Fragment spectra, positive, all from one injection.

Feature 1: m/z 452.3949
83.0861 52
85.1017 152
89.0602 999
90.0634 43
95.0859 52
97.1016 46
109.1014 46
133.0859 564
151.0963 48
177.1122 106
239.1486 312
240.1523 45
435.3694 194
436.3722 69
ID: [M+NH4]+ of C24H50O6; a weak lead is CCCCCCCCCCCCCCOCCOCCOCCOCCOCCO or something close to it. It comes off at 343 s.
Peak assignments: 83.0861 C6H11+; 85.1017 C6H13+; 95.0859 C7H11+; 97.1016 C7H13+; 109.1014 C8H13+; 151.0963 C6H15O4+; 239.1486 C10H23O6+; 435.3694 C24H51O6+ (NH3 lost)
Possible structures for C24H50O6 [M+NH4]+ (probability): CCCCCCCCCCCCCCOCCOCCOCCOCCOCCO (0.54); something else (0.46)

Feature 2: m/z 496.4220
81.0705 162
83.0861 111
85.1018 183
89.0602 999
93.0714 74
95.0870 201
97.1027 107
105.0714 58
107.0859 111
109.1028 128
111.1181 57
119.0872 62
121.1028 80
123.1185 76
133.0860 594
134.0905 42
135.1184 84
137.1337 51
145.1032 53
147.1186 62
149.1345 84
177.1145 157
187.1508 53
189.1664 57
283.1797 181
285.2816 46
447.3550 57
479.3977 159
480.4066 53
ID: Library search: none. No confident formula. Losses from the precursor: NH3 to 479.3977. Low-mass fragments fit 137.1337 C10H17+, 107.0859 C8H11+, 89.0602 C4H9O2+, 85.1018 C6H13+, 83.0861 C6H11+, 81.0705 C6H9+. Possible markers: 89.0602 (polyethylene glycol unit). It comes off at 344 s.

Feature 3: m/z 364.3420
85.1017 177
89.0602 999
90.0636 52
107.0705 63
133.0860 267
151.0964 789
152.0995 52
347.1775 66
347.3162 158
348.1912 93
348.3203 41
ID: [M+NH4]+ of C20H42O4; a weak lead is 2-[2-(2-tetradecoxyethoxy)ethoxy]ethanol, CCCCCCCCCCCCCCOCCOCCOCCO or something close to it. It comes off at 344 s.
Peak assignments: 85.1017 C6H13+; 107.0705 C4H11O3+; 151.0964 C6H15O4+; 347.3162 C20H43O4+ (NH3 lost)
Possible structures for C20H42O4 [M+NH4]+ (probability): 2-[2-(2-tetradecoxyethoxy)ethoxy]ethanol, CCCCCCCCCCCCCCOCCOCCOCCO (0.60); something else (0.40)

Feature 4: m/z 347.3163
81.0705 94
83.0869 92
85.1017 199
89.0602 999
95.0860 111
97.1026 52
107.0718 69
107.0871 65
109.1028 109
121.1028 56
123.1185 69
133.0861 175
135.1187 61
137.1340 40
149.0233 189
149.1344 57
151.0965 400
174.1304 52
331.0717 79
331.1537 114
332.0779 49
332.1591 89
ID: [M+H]+ of C20H42O4; a weak lead is 2-[2-(2-tetradecoxyethoxy)ethoxy]ethanol, CCCCCCCCCCCCCCOCCOCCOCCO or something close to it. Likely class: Organooxygen compounds. It comes off at 345 s.
Peak assignments: 81.0705 C6H9+; 85.1017 C6H13+; 95.0860 C7H11+; 151.0965 C6H15O4+
Possible structures for C20H42O4 [M+H]+ (probability): 2-[2-(2-tetradecoxyethoxy)ethoxy]ethanol, CCCCCCCCCCCCCCOCCOCCOCCO (0.69); something else (0.31)

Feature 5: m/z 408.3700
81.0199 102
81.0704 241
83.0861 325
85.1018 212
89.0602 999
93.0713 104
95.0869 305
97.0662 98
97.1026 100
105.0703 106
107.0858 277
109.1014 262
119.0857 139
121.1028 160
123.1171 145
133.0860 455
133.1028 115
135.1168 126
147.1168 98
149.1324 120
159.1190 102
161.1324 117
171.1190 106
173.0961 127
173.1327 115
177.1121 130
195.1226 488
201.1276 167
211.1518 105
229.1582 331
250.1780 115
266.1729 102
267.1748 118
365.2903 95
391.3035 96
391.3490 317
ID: [M+NH4]+ of C22H46O5; a weak lead is 2-[2-[2-(2-tetradecoxyethoxy)ethoxy]ethoxy]ethanol, CCCCCCCCCCCCCCOCCOCCOCCOCCO or something close to it. A better scan would help confirm this. It comes off at 345 s.
Peak assignments: 81.0704 C6H9+; 83.0861 C6H11+; 85.1018 C6H13+; 105.0703 C8H9+; 107.0858 C8H11+; 109.1014 C8H13+; 119.0857 C9H11+; 123.1171 C9H15+; 135.1168 C10H15+; 147.1168 C11H15+; 149.1324 C11H17+; 161.1324 C12H17+; 173.1327 C13H17+; 195.1226 C8H19O5+
Possible structures for C22H46O5 [M+NH4]+ (probability): 2-[2-[2-(2-tetradecoxyethoxy)ethoxy]ethoxy]ethanol, CCCCCCCCCCCCCCOCCOCCOCCOCCO (0.61); something else (0.39)

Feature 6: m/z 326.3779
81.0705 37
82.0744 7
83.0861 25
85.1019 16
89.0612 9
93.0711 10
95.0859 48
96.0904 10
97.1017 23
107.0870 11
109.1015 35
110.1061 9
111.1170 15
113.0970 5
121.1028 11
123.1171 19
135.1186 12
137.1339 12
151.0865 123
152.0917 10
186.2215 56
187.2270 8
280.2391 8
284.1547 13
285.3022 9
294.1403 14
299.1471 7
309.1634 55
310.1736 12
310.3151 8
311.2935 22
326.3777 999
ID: Ion formula probably C22H48N+. It comes off at 345 s.

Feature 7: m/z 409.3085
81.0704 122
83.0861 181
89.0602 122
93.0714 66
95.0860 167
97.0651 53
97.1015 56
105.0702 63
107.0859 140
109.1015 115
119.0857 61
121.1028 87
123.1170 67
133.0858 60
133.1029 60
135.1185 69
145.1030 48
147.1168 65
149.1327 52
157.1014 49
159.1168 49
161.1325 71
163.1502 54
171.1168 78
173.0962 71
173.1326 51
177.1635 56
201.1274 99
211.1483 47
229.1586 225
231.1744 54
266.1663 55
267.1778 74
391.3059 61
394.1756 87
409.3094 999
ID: Ion formula probably C28H41O2+. It comes off at 345 s.
Peak assignments: 81.0704 C6H9+; 83.0861 C6H11+; 95.0860 C7H11+; 97.0651 C6H9O+; 97.1015 C7H13+; 105.0702 C8H9+; 107.0859 C8H11+; 109.1015 C8H13+; 119.0857 C9H11+; 123.1170 C9H15+; 147.1168 C11H15+; 149.1327 C11H17+; 157.1014 C12H13+; 159.1168 C12H15+; 161.1325 C12H17+; 171.1168 C13H15+; 173.0962 C12H13O+; 173.1326 C13H17+; 177.1635 C13H21+; 201.1274 C14H17O+; 211.1483 C16H19+; 229.1586 C16H21O+; 231.1744 C16H23O+; 266.1663 C19H22O+•; 409.3094 C28H41O2+ (precursor)

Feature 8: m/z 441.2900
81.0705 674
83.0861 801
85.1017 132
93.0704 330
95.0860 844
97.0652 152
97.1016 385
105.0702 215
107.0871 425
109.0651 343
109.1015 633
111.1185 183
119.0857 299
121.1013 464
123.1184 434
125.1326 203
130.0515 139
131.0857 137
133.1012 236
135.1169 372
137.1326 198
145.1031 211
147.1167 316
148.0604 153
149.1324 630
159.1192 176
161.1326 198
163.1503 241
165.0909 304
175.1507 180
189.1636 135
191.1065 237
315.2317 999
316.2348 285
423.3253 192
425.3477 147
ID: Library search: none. No confident formula. Low-mass fragments fit 161.1326 C12H17+, 149.1324 C11H17+, 147.1167 C11H15+, 137.1326 C10H17+, 135.1169 C10H15+, 133.1012 C10H13+, 131.0857 C10H11+, 125.1326 C9H17+, 121.1013 C9H13+, 119.0857 C9H11+, 109.1015 C8H13+, 105.0702 C8H9+, 97.1016 C7H13+, 95.0860 C7H11+, 93.0704 C7H9+, 85.1017 C6H13+, 83.0861 C6H11+, 81.0705 C6H9+. It comes off at 346 s.

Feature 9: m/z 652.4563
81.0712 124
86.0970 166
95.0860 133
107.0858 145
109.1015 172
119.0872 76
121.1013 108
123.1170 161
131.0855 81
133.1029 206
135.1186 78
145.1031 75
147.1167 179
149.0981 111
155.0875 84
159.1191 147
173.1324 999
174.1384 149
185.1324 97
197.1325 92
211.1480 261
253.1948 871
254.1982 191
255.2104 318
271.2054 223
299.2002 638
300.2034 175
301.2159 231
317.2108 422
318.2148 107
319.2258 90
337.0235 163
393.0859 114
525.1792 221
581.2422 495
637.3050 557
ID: Likely formula C40H58O6 ([M+NH4]+, ion C40H62NO6+). A better scan would help confirm this. It comes off at 347 s.
Peak assignments: 95.0860 C7H11+; 107.0858 C8H11+; 109.1015 C8H13+; 121.1013 C9H13+; 123.1170 C9H15+; 131.0855 C10H11+; 147.1167 C11H15+; 173.1324 C13H17+; 185.1324 C14H17+; 197.1325 C15H17+; 211.1480 C16H19+; 253.1948 C19H25+; 255.2104 C19H27+; 271.2054 C19H27O+; 299.2002 C20H27O2+; 301.2159 C20H29O2+; 317.2108 C20H29O3+; 319.2258 C20H31O3+

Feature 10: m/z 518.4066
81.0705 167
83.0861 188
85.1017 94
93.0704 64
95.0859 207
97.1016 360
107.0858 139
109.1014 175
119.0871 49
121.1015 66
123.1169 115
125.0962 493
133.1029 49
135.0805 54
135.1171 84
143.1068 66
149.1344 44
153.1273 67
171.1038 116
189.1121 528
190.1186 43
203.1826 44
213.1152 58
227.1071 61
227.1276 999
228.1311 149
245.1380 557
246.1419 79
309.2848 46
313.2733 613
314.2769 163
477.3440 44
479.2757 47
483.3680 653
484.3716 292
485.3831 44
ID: Ion formula probably C28H56NO7+. It comes off at 348 s.
Peak assignments: 81.0705 C6H9+; 83.0861 C6H11+; 85.1017 C6H13+; 93.0704 C7H9+; 95.0859 C7H11+; 97.1016 C7H13+; 107.0858 C8H11+; 109.1014 C8H13+; 121.1015 C9H13+; 123.1169 C9H15+; 125.0962 C8H13O+; 135.0805 C9H11O+; 135.1171 C10H15+; 143.1068 C8H15O2+; 153.1273 C10H17O+; 171.1038 C12H13N+•; 189.1121 C9H17O4+; 227.1071 C15H15O2+; 227.1276 C12H19O4+; 245.1380 C12H21O5+; 313.2733 C19H37O3+; 483.3680 C28H51O6+ (H2O + NH3 lost)

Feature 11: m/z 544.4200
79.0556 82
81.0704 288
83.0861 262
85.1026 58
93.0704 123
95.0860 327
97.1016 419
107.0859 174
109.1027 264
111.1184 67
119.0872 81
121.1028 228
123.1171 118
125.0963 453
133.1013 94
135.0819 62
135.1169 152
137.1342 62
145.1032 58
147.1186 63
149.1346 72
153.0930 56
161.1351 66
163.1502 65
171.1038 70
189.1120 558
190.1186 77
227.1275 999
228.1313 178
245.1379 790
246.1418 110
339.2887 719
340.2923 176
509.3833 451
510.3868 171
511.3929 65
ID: Ion formula probably C30H58NO7+. It comes off at 348 s.
Peak assignments: 81.0704 C6H9+; 83.0861 C6H11+; 93.0704 C7H9+; 95.0860 C7H11+; 97.1016 C7H13+; 107.0859 C8H11+; 123.1171 C9H15+; 125.0963 C8H13O+; 133.1013 C10H13+; 135.1169 C10H15+; 189.1120 C9H17O4+; 227.1275 C12H19O4+; 245.1379 C12H21O5+; 339.2887 C21H39O3+; 509.3833 C30H53O6+ (H2O + NH3 lost)

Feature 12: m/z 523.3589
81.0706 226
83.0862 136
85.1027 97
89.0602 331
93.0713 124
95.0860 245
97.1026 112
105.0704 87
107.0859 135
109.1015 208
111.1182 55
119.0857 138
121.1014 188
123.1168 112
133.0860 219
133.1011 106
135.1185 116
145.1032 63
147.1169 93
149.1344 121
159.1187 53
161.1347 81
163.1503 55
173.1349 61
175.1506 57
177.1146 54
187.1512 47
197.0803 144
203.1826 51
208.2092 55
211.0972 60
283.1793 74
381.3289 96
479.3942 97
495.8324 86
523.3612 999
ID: Ion formula probably C28H52NaO7+. It comes off at 348 s.
Peak assignments: 81.0706 C6H9+; 83.0862 C6H11+; 95.0860 C7H11+; 105.0704 C8H9+; 107.0859 C8H11+; 109.1015 C8H13+; 119.0857 C9H11+; 121.1014 C9H13+; 123.1168 C9H15+; 133.1011 C10H13+; 147.1169 C11H15+; 197.0803 C10H13O4+; 211.0972 C11H15O4+; 523.3612 C28H52NaO7+ (precursor)

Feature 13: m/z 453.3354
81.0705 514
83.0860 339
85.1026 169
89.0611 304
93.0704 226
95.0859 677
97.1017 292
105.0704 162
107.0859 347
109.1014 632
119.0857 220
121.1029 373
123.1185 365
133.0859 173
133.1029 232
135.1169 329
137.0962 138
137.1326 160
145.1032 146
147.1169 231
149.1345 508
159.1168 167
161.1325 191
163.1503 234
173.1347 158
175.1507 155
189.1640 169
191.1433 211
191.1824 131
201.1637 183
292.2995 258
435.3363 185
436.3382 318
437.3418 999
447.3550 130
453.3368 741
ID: Ion formula C30H45O3+; adduct and structure open. It comes off at 349 s.

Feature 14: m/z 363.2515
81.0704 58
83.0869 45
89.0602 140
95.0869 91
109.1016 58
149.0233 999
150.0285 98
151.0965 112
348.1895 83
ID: [M+H]+ of C22H34O4; a weak lead is Diheptyl phthalate, CCCCCCCOC(=O)c1ccccc1C(=O)OCCCCCCC or something close to it. Likely class: Benzene and substituted derivatives. It comes off at 349 s.
Peak assignments: 81.0704 C6H9+; 109.1016 C8H13+; 149.0233 C8H5O3+; 151.0965 C6H15O4+
Possible structures for C22H34O4 [M+H]+ (probability): Diisoheptyl phthalate, CC(C)CCCCOC(=O)c1ccccc1C(=O)OCCCCC(C)C (0.08); Diheptyl phthalate, CCCCCCCOC(=O)c1ccccc1C(=O)OCCCCCCC (0.05); something else (0.87)

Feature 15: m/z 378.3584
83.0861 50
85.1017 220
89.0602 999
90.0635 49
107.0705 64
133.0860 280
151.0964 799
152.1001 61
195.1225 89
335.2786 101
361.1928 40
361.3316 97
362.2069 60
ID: [M+NH4]+ of C21H44O4; a weak lead is 2-[2-(2-pentadecoxyethoxy)ethoxy]ethanol, CCCCCCCCCCCCCCCOCCOCCOCCO or something close to it. It comes off at 350 s.
Peak assignments: 83.0861 C6H11+; 85.1017 C6H13+; 107.0705 C4H11O3+; 151.0964 C6H15O4+; 361.3316 C21H45O4+ (NH3 lost)
Possible structures for C21H44O4 [M+NH4]+ (probability): 2-[2-(2-pentadecoxyethoxy)ethoxy]ethanol, CCCCCCCCCCCCCCCOCCOCCOCCO (0.64); something else (0.36)

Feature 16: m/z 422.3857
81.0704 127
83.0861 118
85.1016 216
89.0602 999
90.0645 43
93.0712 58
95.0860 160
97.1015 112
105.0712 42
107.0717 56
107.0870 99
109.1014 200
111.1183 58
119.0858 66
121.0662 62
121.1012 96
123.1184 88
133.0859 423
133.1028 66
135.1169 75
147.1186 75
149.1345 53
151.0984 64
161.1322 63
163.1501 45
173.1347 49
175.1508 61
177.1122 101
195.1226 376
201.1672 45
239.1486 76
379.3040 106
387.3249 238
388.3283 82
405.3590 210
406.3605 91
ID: Likely formula C23H48O5 ([M+NH4]+, ion C23H52NO5+). A better scan would help confirm this. It comes off at 350 s.
Peak assignments: 81.0704 C6H9+; 83.0861 C6H11+; 85.1016 C6H13+; 95.0860 C7H11+; 97.1015 C7H13+; 109.1014 C8H13+; 119.0858 C9H11+; 121.1012 C9H13+; 135.1169 C10H15+; 161.1322 C12H17+; 195.1226 C8H19O5+; 405.3590 C23H49O5+ (NH3 lost)
Possible structures for C23H48O5 [M+NH4]+ (probability): 2-[2-[2-(2-pentadecoxyethoxy)ethoxy]ethoxy]ethanol, CCCCCCCCCCCCCCCOCCOCCOCCOCCO (0.27); something else (0.73)

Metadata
Source given for the study: Homo sapiens
Mass spectrometer: Q Exactive
Preparation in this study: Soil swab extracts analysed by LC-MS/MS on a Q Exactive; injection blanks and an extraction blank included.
Health: post rupture
Time: 10 days since placement
Treatment: corpse decomposition
Setting: pine forest
Material: soil beneath corpse left hip
Dataset: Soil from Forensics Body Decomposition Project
Tags: Corpse, Swab, Decomposition
